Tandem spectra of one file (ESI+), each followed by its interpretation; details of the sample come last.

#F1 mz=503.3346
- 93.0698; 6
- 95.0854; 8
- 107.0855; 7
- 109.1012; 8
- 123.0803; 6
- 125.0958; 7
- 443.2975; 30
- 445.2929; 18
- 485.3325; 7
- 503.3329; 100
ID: By mass alone: 125.0958 C8H13O+, 123.0803 C8H11O+, 109.1012 C8H13+, 107.0855 C8H11+, 95.0854 C7H11+, 93.0698 C7H9+. Retention time: 6.0 min.

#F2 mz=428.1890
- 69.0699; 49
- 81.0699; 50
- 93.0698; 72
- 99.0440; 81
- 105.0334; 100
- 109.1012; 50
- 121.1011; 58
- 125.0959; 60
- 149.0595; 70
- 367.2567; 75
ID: By mass alone: 125.0959 C8H13O+, 121.1011 C9H13+, 109.1012 C8H13+, 99.0440 C5H7O2+, 93.0698 C7H9+, 81.0699 C6H9+, 69.0699 C5H9+. Retention time: 6.0 min.

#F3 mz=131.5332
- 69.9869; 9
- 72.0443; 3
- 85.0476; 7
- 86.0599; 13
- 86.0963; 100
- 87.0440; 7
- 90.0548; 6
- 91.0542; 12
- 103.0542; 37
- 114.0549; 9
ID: Unknown. Retention time: 6.0 min.

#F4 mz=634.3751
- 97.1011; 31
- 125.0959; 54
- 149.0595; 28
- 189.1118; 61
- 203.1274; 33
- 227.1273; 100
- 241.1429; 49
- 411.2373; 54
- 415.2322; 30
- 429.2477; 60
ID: By mass alone: 125.0959 C8H13O+, 97.1011 C7H13+. Retention time: 6.0 min.

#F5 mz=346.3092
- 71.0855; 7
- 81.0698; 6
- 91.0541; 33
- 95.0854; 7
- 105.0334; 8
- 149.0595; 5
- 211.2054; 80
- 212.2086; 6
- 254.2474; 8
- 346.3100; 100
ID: Ion C23H40NO+, likely [M]+ of C23H40NO; structure open. Retention time: 6.0 min.
Peak assignments: 71.0855 = C5H11+ | 81.0698 = C6H9+ | 91.0541 = C7H7+ | 95.0854 = C7H11+ | 105.0334 = C7H5O+ | 211.2054 = C14H27O+ | 254.2474 = C16H32NO+ loss of C7H8 | 346.3100 = C23H40NO+ (precursor)
Structure candidates for C23H40NO [M]+, most likely first: 19% CCCCCCCCCC(=O)CCCC[N+](C)(C)Cc1ccccc1 (in silico) | 81% other

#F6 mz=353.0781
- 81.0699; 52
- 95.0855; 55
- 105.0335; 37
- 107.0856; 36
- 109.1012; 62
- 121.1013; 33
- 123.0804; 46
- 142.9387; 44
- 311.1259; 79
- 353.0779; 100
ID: Ion C18H18KO5+, likely [M+K]+ of C18H18O5; structure open. A better scan would help confirm this. Retention time: 6.0 min.
Peak assignments: 81.0699 = C6H9+ | 95.0855 = C7H11+ | 105.0335 = C7H5O+ | 107.0856 = C8H11+ | 109.1012 = C8H13+ | 121.1013 = C9H13+ | 123.0804 = C8H11O+ | 353.0779 = C18H18KO5+ (precursor)

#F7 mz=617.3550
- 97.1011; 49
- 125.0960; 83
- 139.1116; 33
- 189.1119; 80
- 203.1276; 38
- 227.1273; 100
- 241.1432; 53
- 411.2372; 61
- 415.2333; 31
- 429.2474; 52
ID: Ion formula probably C31H53O12+. Retention time: 6.0 min.
Peak assignments: 97.1011 = C7H13+ | 125.0960 = C8H13O+ | 139.1116 = C9H15O+ | 189.1119 = C9H17O4+ | 203.1276 = C10H19O4+ | 227.1273 = C12H19O4+ | 241.1432 = C13H21O4+ | 411.2372 = C22H35O7+ | 415.2333 = C21H35O8+ | 429.2474 = C22H37O8+

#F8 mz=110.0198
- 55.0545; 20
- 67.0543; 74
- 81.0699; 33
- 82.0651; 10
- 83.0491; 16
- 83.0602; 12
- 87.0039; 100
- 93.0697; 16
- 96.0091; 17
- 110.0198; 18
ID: No annotation. Retention time: 6.0 min.

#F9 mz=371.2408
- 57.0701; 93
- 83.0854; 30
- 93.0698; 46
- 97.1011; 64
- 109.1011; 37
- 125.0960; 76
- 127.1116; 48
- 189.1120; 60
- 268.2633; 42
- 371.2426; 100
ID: Ion formula probably C20H35O6+. Retention time: 6.0 min.
Peak assignments: 57.0701 = C4H9+ | 83.0854 = C6H11+ | 93.0698 = C7H9+ | 97.1011 = C7H13+ | 109.1011 = C8H13+ | 125.0960 = C8H13O+ | 127.1116 = C8H15O+ | 189.1120 = C9H17O4+ | 371.2426 = C20H35O6+ (precursor)

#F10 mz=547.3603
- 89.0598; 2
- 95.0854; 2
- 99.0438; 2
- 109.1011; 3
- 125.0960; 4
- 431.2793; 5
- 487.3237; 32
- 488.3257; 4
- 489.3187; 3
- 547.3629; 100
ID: The ion is C30H52NaO7+. A better scan would help confirm this. Retention time: 6.0 min.

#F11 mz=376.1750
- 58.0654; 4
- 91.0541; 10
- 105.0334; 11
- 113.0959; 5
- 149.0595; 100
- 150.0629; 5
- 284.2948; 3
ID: Likely Triethylene glycol dibenzoate, O=C(OCCOCCOCCOC(=O)c1ccccc1)c1ccccc1 (C20H22O6, [M+NH4]+). Class: Benzene and substituted derivatives. Retention time: 6.0 min.
Peak assignments: 91.0541 = C7H7+ | 105.0334 = C7H5O+ benzoyl | 113.0959 = C7H13O+ | 149.0595 = C9H9O2+ (*CCOC(=O)c1ccccc1)
Structure candidates for C20H22O6 [M+NH4]+, most likely first: 82% Triethylene glycol dibenzoate, O=C(OCCOCCOCCOC(=O)c1ccccc1)c1ccccc1 | 18% other

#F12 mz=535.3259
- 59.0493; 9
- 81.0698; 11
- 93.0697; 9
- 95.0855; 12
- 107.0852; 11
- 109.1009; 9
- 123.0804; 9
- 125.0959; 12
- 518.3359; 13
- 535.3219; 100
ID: By mass alone: 125.0959 C8H13O+, 123.0804 C8H11O+, 109.1009 C8H13+, 107.0852 C8H11+, 95.0855 C7H11+, 93.0697 C7H9+, 81.0698 C6H9+, 59.0493 C3H7O+. Retention time: 6.0 min.

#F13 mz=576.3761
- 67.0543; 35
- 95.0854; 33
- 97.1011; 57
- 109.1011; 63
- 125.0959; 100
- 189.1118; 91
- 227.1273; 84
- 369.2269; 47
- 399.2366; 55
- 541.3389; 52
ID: Ion formula probably C29H54NO10+. Retention time: 6.0 min.
Peak assignments: 67.0543 = C5H7+ | 95.0854 = C7H11+ | 97.1011 = C7H13+ | 109.1011 = C8H13+ | 125.0959 = C8H13O+ | 189.1118 = C9H17O4+ | 227.1273 = C12H19O4+ | 369.2269 = C20H33O6+ | 399.2366 = C21H35O7+

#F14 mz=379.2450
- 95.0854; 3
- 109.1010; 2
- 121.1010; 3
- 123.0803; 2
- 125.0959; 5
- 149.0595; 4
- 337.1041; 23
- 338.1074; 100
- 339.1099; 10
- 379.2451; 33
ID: Ion formula probably C20H36NaO5+. Another ion of the same compound would help confirm this. Some main peaks are unassigned, so the spectrum may be mixed. Retention time: 6.1 min.

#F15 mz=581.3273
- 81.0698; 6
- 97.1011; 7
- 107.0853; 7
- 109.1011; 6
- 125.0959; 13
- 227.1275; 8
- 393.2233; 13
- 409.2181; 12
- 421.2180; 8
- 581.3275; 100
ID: Ion C29H50NaO10+, likely [M+Na]+ of C29H50O10; structure open. Another ion of the same compound would help confirm this. Retention time: 6.1 min.
Peak assignments: 81.0698 = C6H9+ | 97.1011 = C7H13+ | 107.0853 = C8H11+ | 109.1011 = C8H13+ | 125.0959 = C8H13O+ | 227.1275 = C12H19O4+ | 393.2233 = C20H34NaO6+ | 409.2181 = C20H34NaO7+ | 421.2180 = C21H34NaO7+ | 581.3275 = C29H50NaO10+ (precursor)

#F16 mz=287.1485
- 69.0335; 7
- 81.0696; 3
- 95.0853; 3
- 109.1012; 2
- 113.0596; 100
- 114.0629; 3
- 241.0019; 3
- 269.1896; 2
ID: Tentatively C=C(C)C(=O)OCCOCCOCCOC(=O)C(=C)C (C14H22O6, [M+H]+). Retention time: 6.1 min.
Peak assignments: 69.0335 = C4H5O+ | 113.0596 = C6H9O2+
Structure candidates for C14H22O6 [M+H]+, most likely first: 66% C=C(C)C(=O)OCCOCCOCCOC(=O)C(=C)C | 34% other

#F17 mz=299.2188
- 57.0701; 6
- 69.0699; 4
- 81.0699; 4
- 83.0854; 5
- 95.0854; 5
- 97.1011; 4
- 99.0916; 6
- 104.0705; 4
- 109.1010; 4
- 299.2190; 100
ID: Ion C15H32NaO4+, likely [M+Na]+ of C15H32O4; structure open. Class: Organooxygen compounds. Another ion of the same compound would help confirm this. Retention time: 6.1 min.
Peak assignments: 57.0701 = C4H9+ | 69.0699 = C5H9+ | 81.0699 = C6H9+ | 83.0854 = C6H11+ | 95.0854 = C7H11+ | 97.1011 = C7H13+ | 109.1010 = C8H13+ | 299.2190 = C15H32NaO4+ (precursor)

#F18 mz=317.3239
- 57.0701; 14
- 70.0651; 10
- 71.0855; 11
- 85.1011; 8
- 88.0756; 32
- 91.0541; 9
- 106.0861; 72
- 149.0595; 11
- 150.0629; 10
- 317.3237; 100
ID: Ion formula probably C19H42NO2+. The selected precursor is its M+1 isotope peak. Retention time: 6.1 min.

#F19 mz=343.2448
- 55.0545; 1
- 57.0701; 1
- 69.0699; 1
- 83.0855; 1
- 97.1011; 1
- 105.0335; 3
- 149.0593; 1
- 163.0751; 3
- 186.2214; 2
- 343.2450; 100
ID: The ion is C17H36NaO5+. Another ion of the same compound would help confirm this. Retention time: 6.1 min.

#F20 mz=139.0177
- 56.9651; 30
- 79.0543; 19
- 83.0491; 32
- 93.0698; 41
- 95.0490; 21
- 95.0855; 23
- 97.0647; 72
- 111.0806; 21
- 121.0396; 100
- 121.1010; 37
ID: Not annotated. Retention time: 6.1 min.

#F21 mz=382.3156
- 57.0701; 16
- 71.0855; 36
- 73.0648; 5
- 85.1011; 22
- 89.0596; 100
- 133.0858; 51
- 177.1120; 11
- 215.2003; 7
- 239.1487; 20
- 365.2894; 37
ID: [M+NH4]+ of C19H40O6; a weak lead is 3,6,9,12,15-Pentaoxatetracosan-1-ol, CCCCCCCCCOCCOCCOCCOCCOCCO or something close to it. Class: Organooxygen compounds. Retention time: 6.1 min.
Peak assignments: 57.0701 = C4H9+ | 71.0855 = C5H11+ | 73.0648 = C4H9O+ | 85.1011 = C6H13+ | 89.0596 = C4H9O2+ | 133.0858 = C6H13O3+ | 177.1120 = C8H17O4+ | 239.1487 = C10H23O6+ | 365.2894 = C19H41O6+ loss of NH3
Structure candidates for C19H40O6 [M+NH4]+, most likely first: 37% 3,6,9,12,15-Pentaoxatetracosan-1-ol, CCCCCCCCCOCCOCCOCCOCCOCCO | 7% CCC(C)CCCCCOCCOCCOCCOCCOCCO | 7% CCCCCCC(C)COCCOCCOCCOCCOCCO | 5% CCCC(C)CCCCOCCOCCOCCOCCOCCO | 5% CCCCCC(C)CCOCCOCCOCCOCCOCCO | 39% other

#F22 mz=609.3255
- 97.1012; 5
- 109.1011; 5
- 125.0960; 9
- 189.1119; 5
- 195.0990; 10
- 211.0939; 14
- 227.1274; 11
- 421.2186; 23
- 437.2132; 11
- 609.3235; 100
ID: Ion formula probably C30H50NaO11+. Retention time: 6.1 min.
Peak assignments: 97.1012 = C7H13+ | 109.1011 = C8H13+ | 125.0960 = C8H13O+ | 189.1119 = C9H17O4+ | 195.0990 = C9H16NaO3+ | 211.0939 = C9H16NaO4+ | 227.1274 = C12H19O4+ | 421.2186 = C21H34NaO7+ | 437.2132 = C21H34NaO8+ | 609.3235 = C30H50NaO11+ (precursor)

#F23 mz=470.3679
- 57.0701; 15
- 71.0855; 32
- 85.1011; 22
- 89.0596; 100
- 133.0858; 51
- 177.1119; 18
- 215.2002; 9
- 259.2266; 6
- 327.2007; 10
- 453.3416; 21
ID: [M+NH4]+ of C23H48O8; a weak lead is CCCCCCCCCOCCOCCOCCOCCOCCOCCOCCO or something close to it. Retention time: 6.1 min.
Peak assignments: 57.0701 = C4H9+ | 71.0855 = C5H11+ | 85.1011 = C6H13+ | 89.0596 = C4H9O2+ | 133.0858 = C6H13O3+ | 177.1119 = C8H17O4+ | 215.2002 = C13H27O2+ | 327.2007 = C14H31O8+ | 453.3416 = C23H49O8+ loss of NH3
Structure candidates for C23H48O8 [M+NH4]+, most likely first: 41% CCCCCCCCCOCCOCCOCCOCCOCCOCCOCCO | 3% CCC(C)CCCCCOCCOCCOCCOCCOCCOCCOCCO (in silico) | 3% CC(C)CCCCCCOCCOCCOCCOCCOCCOCCOCCO (in silico) | 53% other

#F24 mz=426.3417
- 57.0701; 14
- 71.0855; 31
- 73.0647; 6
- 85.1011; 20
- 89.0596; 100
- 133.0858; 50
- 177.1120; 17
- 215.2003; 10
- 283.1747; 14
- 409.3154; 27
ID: [M+NH4]+ of C21H44O7; a weak lead is CCCCCCCCCOCCOCCOCCOCCOCCOCCO or something close to it. Class: Organooxygen compounds. Retention time: 6.1 min.
Peak assignments: 57.0701 = C4H9+ | 71.0855 = C5H11+ | 73.0647 = C4H9O+ | 85.1011 = C6H13+ | 89.0596 = C4H9O2+ | 133.0858 = C6H13O3+ | 177.1120 = C8H17O4+ | 215.2003 = C13H27O2+ | 283.1747 = C12H27O7+ | 409.3154 = C21H45O7+ loss of NH3
Structure candidates for C21H44O7 [M+NH4]+, most likely first: 37% CCCCCCCCCOCCOCCOCCOCCOCCOCCO | 4% CC(C)CCCCCCOCCOCCOCCOCCOCCOCCO (in silico) | 59% other

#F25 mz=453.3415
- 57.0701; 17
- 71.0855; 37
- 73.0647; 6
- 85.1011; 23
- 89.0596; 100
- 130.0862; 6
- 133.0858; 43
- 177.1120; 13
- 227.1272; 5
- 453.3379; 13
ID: Tentatively CCCCCCCCCOCCOCCOCCOCCOCCOCCOCCO (C23H48O8, [M+H]+). Class: Organooxygen compounds. Retention time: 6.1 min.
Peak assignments: 57.0701 = C4H9+ | 71.0855 = C5H11+ | 73.0647 = C4H9O+ | 85.1011 = C6H13+ | 89.0596 = C4H9O2+ | 133.0858 = C6H13O3+ | 177.1120 = C8H17O4+ | 227.1272 = C12H19O4+ | 453.3379 = C23H49O8+ (precursor)
Structure candidates for C23H48O8 [M+H]+, most likely first: 54% CCCCCCCCCOCCOCCOCCOCCOCCOCCOCCO | 3% CC(C)CCCCCCOCCOCCOCCOCCOCCOCCOCCO (in silico) | 43% other

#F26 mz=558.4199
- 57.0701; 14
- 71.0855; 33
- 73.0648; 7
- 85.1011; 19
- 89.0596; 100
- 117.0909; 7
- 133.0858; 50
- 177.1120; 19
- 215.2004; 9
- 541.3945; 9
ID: Tentatively CCCCCCCCCOCCOCCOCCOCCOCCOCCOCCOCCOCCO (C27H56O10, [M+NH4]+). Class: Organooxygen compounds. Retention time: 6.1 min.
Peak assignments: 57.0701 = C4H9+ | 71.0855 = C5H11+ | 73.0648 = C4H9O+ | 85.1011 = C6H13+ | 89.0596 = C4H9O2+ | 117.0909 = C6H13O2+ | 133.0858 = C6H13O3+ | 177.1120 = C8H17O4+ | 215.2004 = C13H27O2+ | 541.3945 = C27H57O10+ loss of NH3
Structure candidates for C27H56O10 [M+NH4]+, most likely first: 54% CCCCCCCCCOCCOCCOCCOCCOCCOCCOCCOCCOCCO | 46% other

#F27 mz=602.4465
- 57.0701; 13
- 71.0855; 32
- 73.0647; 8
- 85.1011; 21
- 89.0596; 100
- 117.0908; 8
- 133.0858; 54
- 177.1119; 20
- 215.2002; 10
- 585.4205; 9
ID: Tentatively CCCCCCCCCOCCOCCOCCOCCOCCOCCOCCOCCOCCOCCO (C29H60O11, [M+NH4]+). Class: Organooxygen compounds. Retention time: 6.1 min.
Peak assignments: 57.0701 = C4H9+ | 71.0855 = C5H11+ | 73.0647 = C4H9O+ | 85.1011 = C6H13+ | 89.0596 = C4H9O2+ | 117.0908 = C6H13O2+ | 133.0858 = C6H13O3+ | 177.1119 = C8H17O4+ | 215.2002 = C13H27O2+ | 585.4205 = C29H61O11+ loss of NH3
Structure candidates for C29H60O11 [M+NH4]+, most likely first: 60% CCCCCCCCCOCCOCCOCCOCCOCCOCCOCCOCCOCCOCCO | 40% other

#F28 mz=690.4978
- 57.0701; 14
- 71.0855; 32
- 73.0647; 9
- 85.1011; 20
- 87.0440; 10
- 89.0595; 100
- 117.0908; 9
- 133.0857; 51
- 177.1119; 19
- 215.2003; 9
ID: Tentatively CCCCCCCCCOCCOCCOCCOCCOCCOCCOCCOCCOCCOCCOCCOCCO (C33H68O13, [M+NH4]+). Retention time: 6.2 min.
Peak assignments: 57.0701 = C4H9+ | 71.0855 = C5H11+ | 73.0647 = C4H9O+ | 85.1011 = C6H13+ | 87.0440 = C4H7O2+ | 89.0595 = C4H9O2+ | 117.0908 = C6H13O2+ | 133.0857 = C6H13O3+ | 177.1119 = C8H17O4+ | 215.2003 = C13H27O2+
Structure candidates for C33H68O13 [M+NH4]+, most likely first: 53% CCCCCCCCCOCCOCCOCCOCCOCCOCCOCCOCCOCCOCCOCCOCCO | 47% other

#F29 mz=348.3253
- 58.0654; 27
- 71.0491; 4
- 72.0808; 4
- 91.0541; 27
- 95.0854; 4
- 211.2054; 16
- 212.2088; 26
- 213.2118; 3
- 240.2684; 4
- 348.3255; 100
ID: Ion C23H42NO+, likely [M]+ of C23H42NO; structure open. Class: Benzene and substituted derivatives. Retention time: 6.2 min.
Peak assignments: 58.0654 = C3H8N+ | 71.0491 = C4H7O+ | 72.0808 = C4H10N+ | 91.0541 = C7H7+ | 95.0854 = C7H11+ | 211.2054 = C14H27O+ | 240.2684 = C16H34N+ | 348.3255 = C23H42NO+ (precursor)
Structure candidates for C23H42NO [M]+, most likely first: 14% CCCCCCCCCCCCC(O)C[N+](C)(C)Cc1ccccc1 (in silico) | 7% CCCCCCCCCCCC(O)CC[N+](C)(C)Cc1ccccc1 (in silico) | 79% other

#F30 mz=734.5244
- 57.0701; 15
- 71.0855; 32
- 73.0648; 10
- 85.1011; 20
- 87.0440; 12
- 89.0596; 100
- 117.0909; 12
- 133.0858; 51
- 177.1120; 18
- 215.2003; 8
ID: [M+NH4]+ of C35H72O14; a weak lead is CCCCCCCCCOCCOCCOCCOCCOCCOCCOCCOCCOCCOCCOCCOCCOCCO or something close to it. Class: Organooxygen compounds. Retention time: 6.2 min.
Peak assignments: 57.0701 = C4H9+ | 71.0855 = C5H11+ | 73.0648 = C4H9O+ | 85.1011 = C6H13+ | 87.0440 = C4H7O2+ | 89.0596 = C4H9O2+ | 117.0909 = C6H13O2+ | 133.0858 = C6H13O3+ | 177.1120 = C8H17O4+ | 215.2003 = C13H27O2+
Structure candidates for C35H72O14 [M+NH4]+, most likely first: 40% CCCCCCCCCOCCOCCOCCOCCOCCOCCOCCOCCOCCOCCOCCOCCOCCO | 60% other

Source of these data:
Source given for the study: built environment
MS platform: Q Exactive
Method: C18 positive ESI Q Exactive Plus
Extract: 50% ethanol
Surface location: floor_by_exit
Material: cloth surface swab
Setting: research building
Dataset: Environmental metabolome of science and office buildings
